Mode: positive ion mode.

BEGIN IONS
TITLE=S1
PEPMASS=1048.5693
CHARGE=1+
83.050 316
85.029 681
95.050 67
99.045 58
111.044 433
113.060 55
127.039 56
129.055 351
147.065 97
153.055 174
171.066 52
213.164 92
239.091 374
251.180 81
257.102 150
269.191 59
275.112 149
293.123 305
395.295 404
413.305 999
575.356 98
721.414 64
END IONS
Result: [M+NH4]+ of C51H82O21; a weak lead is CC1CCC2(OC1)OC1CC3C4CC=C5CC(OC6OC(CO)C(OC7OC(C)C(OC8OC(CO)C(O)C(O)C8O)C(O)C7O)C(O)C6OC6OC(C)C(O)C(O)C6O)CCC5(C)C4CCC3(C)C1C2C or something close to it. Class: Steroids and steroid derivatives. Confidence 0.50. RT = 4.6 min.
Peaks: 413.305 C27H41O3+; 395.295 C27H39O2+; 293.123 C12H21O8+; 275.112 C12H19O7+; 269.191 C19H25O+; 257.102 C12H17O6+; 251.180 C19H23+; 239.091 C12H15O5+; 213.164 C16H21+; 171.066 C8H11O4+; 153.055 C8H9O3+; 147.065 C6H11O4+; 129.055 C6H9O3+; 127.039 C6H7O3+; 113.060 C6H9O2+; 111.044 C6H7O2+; 99.045 C5H7O2+; 95.050 C6H7O+; 85.029 C4H5O2+; 83.050 C5H7O+

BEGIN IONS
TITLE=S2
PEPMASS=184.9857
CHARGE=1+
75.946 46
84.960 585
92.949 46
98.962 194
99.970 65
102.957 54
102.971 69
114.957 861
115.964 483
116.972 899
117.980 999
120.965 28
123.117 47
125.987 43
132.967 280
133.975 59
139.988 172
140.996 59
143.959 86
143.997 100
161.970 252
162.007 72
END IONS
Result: Reads as inorganic or metal-containing ion. Confidence 0.80. RT = 4.6 min

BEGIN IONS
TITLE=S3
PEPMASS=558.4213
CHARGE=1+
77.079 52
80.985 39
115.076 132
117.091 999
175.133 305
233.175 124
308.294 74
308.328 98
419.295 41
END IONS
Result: Tentatively PPG (9), CC(O)COC(C)COC(C)COC(C)COC(C)COC(C)COC(C)COC(C)COC(C)CO (C27H56O10, [M+NH4]+). Class: Organooxygen compounds. Confidence 0.54. RT = 4.7 min.
Possible structures for C27H56O10 [M+NH4]+ (probability): PPG (9), CC(O)COC(C)COC(C)COC(C)COC(C)COC(C)COC(C)COC(C)COC(C)CO (54%); none of these (46%)
Peaks: 233.175 C12H25O4+; 175.133 C9H19O3+; 117.091 C6H13O2+; 115.076 C6H11O2+

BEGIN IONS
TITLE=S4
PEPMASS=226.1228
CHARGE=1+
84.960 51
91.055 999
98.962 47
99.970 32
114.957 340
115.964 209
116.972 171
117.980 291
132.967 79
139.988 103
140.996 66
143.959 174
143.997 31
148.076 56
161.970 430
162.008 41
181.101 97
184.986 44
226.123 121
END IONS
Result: Composition C15H16NO+; not identified further. Much of the strong signal is not assigned to this ion. RT = 5.0 min

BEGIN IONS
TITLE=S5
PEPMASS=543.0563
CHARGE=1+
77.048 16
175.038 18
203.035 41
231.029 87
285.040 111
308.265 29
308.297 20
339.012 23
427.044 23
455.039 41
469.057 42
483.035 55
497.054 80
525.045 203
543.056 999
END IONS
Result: Tentative composition C28H15O12+. Confidence 0.76. RT = 5.0 min.
Peaks: 543.056 C28H15O12+ precursor; 231.029 C12H7O5+

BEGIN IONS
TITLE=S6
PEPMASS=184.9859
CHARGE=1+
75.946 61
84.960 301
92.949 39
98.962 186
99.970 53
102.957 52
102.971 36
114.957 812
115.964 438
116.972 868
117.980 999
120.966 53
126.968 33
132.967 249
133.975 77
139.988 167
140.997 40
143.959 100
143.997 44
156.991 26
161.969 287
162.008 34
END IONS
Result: Reads as inorganic or metal-containing ion. Confidence 0.80. RT = 5.1 min

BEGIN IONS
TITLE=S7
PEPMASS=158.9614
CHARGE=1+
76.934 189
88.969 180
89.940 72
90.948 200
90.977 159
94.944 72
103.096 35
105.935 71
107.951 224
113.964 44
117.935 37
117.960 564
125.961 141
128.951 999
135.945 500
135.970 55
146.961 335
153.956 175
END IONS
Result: Reads as inorganic or metal-containing ion. Confidence 0.80. RT = 5.3 min

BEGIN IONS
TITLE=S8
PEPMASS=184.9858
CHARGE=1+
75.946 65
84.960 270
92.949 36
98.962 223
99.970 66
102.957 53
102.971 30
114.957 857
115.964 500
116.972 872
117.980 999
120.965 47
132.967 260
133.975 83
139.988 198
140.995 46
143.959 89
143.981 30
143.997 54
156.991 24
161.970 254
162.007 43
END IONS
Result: Reads as inorganic or metal-containing ion. Confidence 0.80. RT = 5.6 min

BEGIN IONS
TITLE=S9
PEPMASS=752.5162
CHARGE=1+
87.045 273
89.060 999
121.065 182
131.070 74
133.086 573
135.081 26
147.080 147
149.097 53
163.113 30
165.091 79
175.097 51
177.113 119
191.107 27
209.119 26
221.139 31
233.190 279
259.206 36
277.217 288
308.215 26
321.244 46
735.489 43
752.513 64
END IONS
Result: Tentatively CC(C)(C)CC(C)(C)c1ccc(OCCOCCOCCOCCOCCOCCOCCOCCOCCOCCOCCOCCO)cc1 (C38H70O13, [M+NH4]+). Class: Benzene and substituted derivatives. Confidence 0.59. RT = 6.1 min.
Possible structures for C38H70O13 [M+NH4]+ (probability): CC(C)(C)CC(C)(C)c1ccc(OCCOCCOCCOCCOCCOCCOCCOCCOCCOCCOCCOCCO)cc1 (59%); CCCCCCCCc1ccc(OCCOCCOCCOCCOCCOCCOCCOCCOCCOCCOCCOCCO)cc1 (8%); none of these (33%)
Peaks: 752.513 C38H74NO13+ precursor; 735.489 C38H71O13+ loss of NH3; 321.244 C20H33O3+; 277.217 C18H29O2+; 233.190 C16H25O+; 177.113 C8H17O4+; 175.097 C8H15O4+; 165.091 C10H13O2+; 149.097 C10H13O+; 147.080 C10H11O+; 133.086 C6H13O3+; 131.070 C6H11O3+; 121.065 C8H9O+; 89.060 C4H9O2+; 87.045 C4H7O2+

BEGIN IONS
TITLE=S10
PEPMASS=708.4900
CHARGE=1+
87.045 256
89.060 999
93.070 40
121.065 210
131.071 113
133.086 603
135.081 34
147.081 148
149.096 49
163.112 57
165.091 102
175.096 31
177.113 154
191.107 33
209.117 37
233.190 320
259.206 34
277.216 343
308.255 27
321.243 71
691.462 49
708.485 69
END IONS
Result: Tentatively Octoxynol-11, CC(C)(C)CC(C)(C)c1ccc(OCCOCCOCCOCCOCCOCCOCCOCCOCCOCCOCCO)cc1 (C36H66O12, [M+NH4]+). Confidence 0.58. RT = 6.1 min.
Possible structures for C36H66O12 [M+NH4]+ (probability): Octoxynol-11, CC(C)(C)CC(C)(C)c1ccc(OCCOCCOCCOCCOCCOCCOCCOCCOCCOCCOCCO)cc1 (58%); CCCCCCCCc1ccc(OCCOCCOCCOCCOCCOCCOCCOCCOCCOCCOCCO)cc1 (8%); none of these (34%)
Peaks: 708.485 C36H70NO12+ precursor; 691.462 C36H67O12+ loss of NH3; 321.243 C20H33O3+; 277.216 C18H29O2+; 233.190 C16H25O+; 177.113 C8H17O4+; 165.091 C10H13O2+; 163.112 C11H15O+; 149.096 C10H13O+; 147.081 C10H11O+; 133.086 C6H13O3+; 131.071 C6H11O3+; 121.065 C8H9O+; 93.070 C7H9+; 89.060 C4H9O2+; 87.045 C4H7O2+

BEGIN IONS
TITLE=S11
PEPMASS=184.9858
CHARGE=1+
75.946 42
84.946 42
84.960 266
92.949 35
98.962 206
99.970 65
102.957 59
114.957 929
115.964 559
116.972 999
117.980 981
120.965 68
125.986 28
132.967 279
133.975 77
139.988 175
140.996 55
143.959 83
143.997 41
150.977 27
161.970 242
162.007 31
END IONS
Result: Reads as inorganic or metal-containing ion. Confidence 0.80. RT = 6.1 min

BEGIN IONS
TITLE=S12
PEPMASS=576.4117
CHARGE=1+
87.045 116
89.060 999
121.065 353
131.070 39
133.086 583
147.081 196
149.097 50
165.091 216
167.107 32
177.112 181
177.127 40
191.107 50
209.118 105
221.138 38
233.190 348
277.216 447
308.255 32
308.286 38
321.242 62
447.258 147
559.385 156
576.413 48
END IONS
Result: Tentatively Anapoe-X-114, CC(C)(C)CC(C)(C)c1ccc(OCCOCCOCCOCCOCCOCCOCCOCCO)cc1 (C30H54O9, [M+NH4]+). Confidence 0.53. RT = 6.2 min.
Possible structures for C30H54O9 [M+NH4]+ (probability): Anapoe-X-114, CC(C)(C)CC(C)(C)c1ccc(OCCOCCOCCOCCOCCOCCOCCOCCO)cc1 (53%); CCCCCCCCc1ccc(OCCOCCOCCOCCOCCOCCOCCOCCO)cc1 (11%); none of these (36%)
Peaks: 576.413 C30H58NO9+ precursor; 559.385 C30H55O9+ loss of NH3; 277.216 C18H29O2+; 233.190 C16H25O+; 209.118 C12H17O3+; 191.107 C12H15O2+; 177.112 C8H17O4+; 165.091 C10H13O2+; 149.097 C10H13O+; 147.081 C10H11O+; 133.086 C6H13O3+; 121.065 C8H9O+; 89.060 C4H9O2+; 87.045 C4H7O2+

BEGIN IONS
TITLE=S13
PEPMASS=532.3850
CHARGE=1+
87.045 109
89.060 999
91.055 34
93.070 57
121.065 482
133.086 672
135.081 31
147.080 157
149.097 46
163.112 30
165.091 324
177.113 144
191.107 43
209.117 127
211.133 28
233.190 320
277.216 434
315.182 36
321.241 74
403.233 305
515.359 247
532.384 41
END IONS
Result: Likely CC(C)(C)CC(C)(C)c1ccc(OCCOCCOCCOCCOCCOCCOCCO)cc1 (C28H50O8, [M+NH4]+). Class: Benzene and substituted derivatives. Confidence 0.74. RT = 6.2 min.
Possible structures for C28H50O8 [M+NH4]+ (probability): CC(C)(C)CC(C)(C)c1ccc(OCCOCCOCCOCCOCCOCCOCCO)cc1 (74%); none of these (26%)
Peaks: 532.384 C28H54NO8+ precursor; 515.359 C28H51O8+ loss of NH3; 403.233 C20H35O8+ loss of C8H19N; 277.216 C18H29O2+; 233.190 C16H25O+; 209.117 C12H17O3+; 191.107 C12H15O2+; 165.091 C10H13O2+; 149.097 C10H13O+; 147.080 C10H11O+; 121.065 C8H9O+; 93.070 C7H9+; 87.045 C4H7O2+

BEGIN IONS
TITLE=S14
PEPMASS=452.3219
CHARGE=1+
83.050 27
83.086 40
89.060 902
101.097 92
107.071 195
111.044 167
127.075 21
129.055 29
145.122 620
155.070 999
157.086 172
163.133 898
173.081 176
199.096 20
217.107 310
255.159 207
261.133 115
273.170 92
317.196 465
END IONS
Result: Likely Bis[2-(2-butoxyethoxy)ethyl] hexandioate, CCCCOCCOCCOC(=O)CCCCC(=O)OCCOCCOCCCC (C22H42O8, [M+NH4]+). Confidence 0.71. RT = 6.2 min.
Possible structures for C22H42O8 [M+NH4]+ (probability): Bis[2-(2-butoxyethoxy)ethyl] hexandioate, CCCCOCCOCCOC(=O)CCCCC(=O)OCCOCCOCCCC (71%); bis[2-(2-butoxyethoxy)ethyl] 2-propylpropanedioate, CCCCOCCOCCOC(=O)C(CCC)C(=O)OCCOCCOCCCC (3%); none of these (26%)
Peaks: 217.107 C10H17O5+; 173.081 C8H13O4+; 163.133 C8H19O3+; 157.086 C8H13O3+; 155.070 C8H11O3+; 145.122 C8H17O2+; 111.044 C6H7O2+; 107.071 C4H11O3+; 101.097 C6H13O+; 89.060 C4H9O2+; 83.086 C6H11+

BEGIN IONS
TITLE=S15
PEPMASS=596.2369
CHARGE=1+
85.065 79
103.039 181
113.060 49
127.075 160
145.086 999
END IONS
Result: Low-mass fragments fit 145.086 C7H13O3+, 127.075 C7H11O2+, 103.039 C4H7O3+, 85.065 C5H9O+. RT = 6.2 min

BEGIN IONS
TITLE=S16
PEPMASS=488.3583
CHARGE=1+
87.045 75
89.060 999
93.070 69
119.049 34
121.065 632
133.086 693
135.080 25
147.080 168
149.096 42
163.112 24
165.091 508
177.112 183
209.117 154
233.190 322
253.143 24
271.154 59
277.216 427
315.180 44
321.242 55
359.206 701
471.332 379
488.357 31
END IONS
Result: Likely CC(C)(C)CC(C)(C)c1ccc(OCCOCCOCCOCCOCCOCCO)cc1 (C26H46O7, [M+NH4]+). Class: Benzene and substituted derivatives. Confidence 0.78. RT = 6.3 min.
Possible structures for C26H46O7 [M+NH4]+ (probability): CC(C)(C)CC(C)(C)c1ccc(OCCOCCOCCOCCOCCOCCO)cc1 (78%); none of these (22%)
Peaks: 488.357 C26H50NO7+ precursor; 471.332 C26H47O7+ loss of NH3; 359.206 C18H31O7+ loss of C8H19N; 315.180 C16H27O6+ loss of C10H23NO; 271.154 C14H23O5+; 233.190 C16H25O+; 209.117 C12H17O3+; 165.091 C10H13O2+; 149.096 C10H13O+; 147.080 C10H11O+; 121.065 C8H9O+; 93.070 C7H9+; 87.045 C4H7O2+

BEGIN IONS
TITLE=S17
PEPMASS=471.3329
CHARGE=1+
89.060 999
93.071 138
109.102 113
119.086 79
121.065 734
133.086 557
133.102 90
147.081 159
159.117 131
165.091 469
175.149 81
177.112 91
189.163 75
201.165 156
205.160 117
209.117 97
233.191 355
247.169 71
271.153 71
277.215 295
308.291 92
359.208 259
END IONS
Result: Tentatively CC(C)(C)CC(C)(C)c1ccc(OCCOCCOCCOCCOCCOCCO)cc1 (C26H46O7, [M+H]+). Class: Benzene and substituted derivatives. Confidence 0.69. RT = 6.3 min.
Possible structures for C26H46O7 [M+H]+ (probability): CC(C)(C)CC(C)(C)c1ccc(OCCOCCOCCOCCOCCOCCO)cc1 (69%); none of these (31%)
Peaks: 359.208 C18H31O7+ loss of C8H16; 233.191 C16H25O+; 209.117 C12H17O3+; 205.160 C14H21O+; 201.165 C15H21+; 175.149 C13H19+; 165.091 C10H13O2+; 159.117 C12H15+; 147.081 C10H11O+; 133.102 C10H13+; 121.065 C8H9O+; 119.086 C9H11+; 109.102 C8H13+; 93.071 C7H9+

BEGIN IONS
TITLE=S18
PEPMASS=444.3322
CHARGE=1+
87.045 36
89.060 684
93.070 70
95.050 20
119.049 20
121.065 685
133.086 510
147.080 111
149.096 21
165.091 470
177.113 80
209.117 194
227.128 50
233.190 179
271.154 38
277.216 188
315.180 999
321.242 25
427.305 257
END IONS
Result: Likely CC(C)(C)CC(C)(C)c1ccc(OCCOCCOCCOCCOCCO)cc1 (C24H42O6, [M+NH4]+). Class: Benzene and substituted derivatives. Confidence 0.77. RT = 6.3 min.
Possible structures for C24H42O6 [M+NH4]+ (probability): CC(C)(C)CC(C)(C)c1ccc(OCCOCCOCCOCCOCCO)cc1 (77%); none of these (23%)
Peaks: 427.305 C24H43O6+ loss of NH3; 315.180 C16H27O6+ loss of C8H19N; 233.190 C16H25O+; 227.128 C12H19O4+; 209.117 C12H17O3+; 165.091 C10H13O2+; 147.080 C10H11O+; 121.065 C8H9O+; 93.070 C7H9+

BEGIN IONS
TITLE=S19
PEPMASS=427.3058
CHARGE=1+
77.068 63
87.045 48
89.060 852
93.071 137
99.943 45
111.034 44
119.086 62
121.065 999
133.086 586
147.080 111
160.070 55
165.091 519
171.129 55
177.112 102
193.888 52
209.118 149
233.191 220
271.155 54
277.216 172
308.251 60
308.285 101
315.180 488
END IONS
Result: Tentatively CC(C)(C)CC(C)(C)c1ccc(OCCOCCOCCOCCOCCO)cc1 (C24H42O6, [M+H]+). Class: Benzene and substituted derivatives. Confidence 0.65. RT = 6.3 min.
Possible structures for C24H42O6 [M+H]+ (probability): CC(C)(C)CC(C)(C)c1ccc(OCCOCCOCCOCCOCCO)cc1 (65%); CCCCCC(C)(C)c1ccc(OCCOCCOCCOCCOCCO)cc1 (4%); none of these (31%)
Peaks: 277.216 C18H29O2+ loss of C6H14O4; 271.155 C14H23O5+ loss of C10H20O; 233.191 C16H25O+ loss of C8H18O5; 209.118 C12H17O3+; 165.091 C10H13O2+; 147.080 C10H11O+; 121.065 C8H9O+; 119.086 C9H11+; 93.071 C7H9+; 87.045 C4H7O2+

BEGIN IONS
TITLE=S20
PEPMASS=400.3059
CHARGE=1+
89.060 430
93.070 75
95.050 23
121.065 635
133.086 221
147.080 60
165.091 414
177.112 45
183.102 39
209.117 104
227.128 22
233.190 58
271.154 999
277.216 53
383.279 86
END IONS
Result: Likely Triton X-45(n=4), CC(C)(C)CC(C)(C)c1ccc(OCCOCCOCCOCCO)cc1 (C22H38O5, [M+NH4]+). Class: Benzene and substituted derivatives. Confidence 0.79. RT = 6.3 min.
Possible structures for C22H38O5 [M+NH4]+ (probability): Triton X-45(n=4), CC(C)(C)CC(C)(C)c1ccc(OCCOCCOCCOCCO)cc1 (79%); none of these (21%)
Peaks: 383.279 C22H39O5+ loss of NH3; 271.154 C14H23O5+ loss of C8H19N; 209.117 C12H17O3+ loss of C10H25NO2; 165.091 C10H13O2+; 147.080 C10H11O+; 121.065 C8H9O+; 93.070 C7H9+

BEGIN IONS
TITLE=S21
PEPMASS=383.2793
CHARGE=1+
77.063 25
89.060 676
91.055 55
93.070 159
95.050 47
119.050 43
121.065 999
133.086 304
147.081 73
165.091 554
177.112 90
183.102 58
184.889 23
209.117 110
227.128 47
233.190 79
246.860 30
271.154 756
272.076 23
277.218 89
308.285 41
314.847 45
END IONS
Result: Likely Triton X-45(n=4), CC(C)(C)CC(C)(C)c1ccc(OCCOCCOCCOCCO)cc1 (C22H38O5, [M+H]+). Class: Benzene and substituted derivatives. Confidence 0.76. RT = 6.3 min.
Possible structures for C22H38O5 [M+H]+ (probability): Triton X-45(n=4), CC(C)(C)CC(C)(C)c1ccc(OCCOCCOCCOCCO)cc1 (76%); none of these (24%)
Peaks: 277.218 C18H29O2+ loss of C4H10O3; 271.154 C14H23O5+ loss of C8H16; 233.190 C16H25O+ loss of C6H14O4; 227.128 C12H19O4+ loss of C10H20O; 209.117 C12H17O3+ loss of C10H22O2; 183.102 C10H15O3+; 165.091 C10H13O2+; 147.081 C10H11O+; 121.065 C8H9O+; 119.050 C8H7O+; 95.050 C6H7O+; 93.070 C7H9+; 91.055 C7H7+

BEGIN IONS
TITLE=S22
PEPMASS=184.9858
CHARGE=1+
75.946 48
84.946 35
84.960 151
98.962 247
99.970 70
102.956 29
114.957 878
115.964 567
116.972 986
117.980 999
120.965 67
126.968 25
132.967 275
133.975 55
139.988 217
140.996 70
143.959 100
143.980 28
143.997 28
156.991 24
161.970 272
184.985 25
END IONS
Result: Reads as inorganic or metal-containing ion. Confidence 0.80. RT = 6.9 min

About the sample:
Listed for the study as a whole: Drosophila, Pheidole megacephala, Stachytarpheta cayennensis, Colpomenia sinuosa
Instrument: Q Exactive
Latitude and longitude as deposited: 21.62 N, 158.01 W
Extract: methanol-water (7:3)
Method: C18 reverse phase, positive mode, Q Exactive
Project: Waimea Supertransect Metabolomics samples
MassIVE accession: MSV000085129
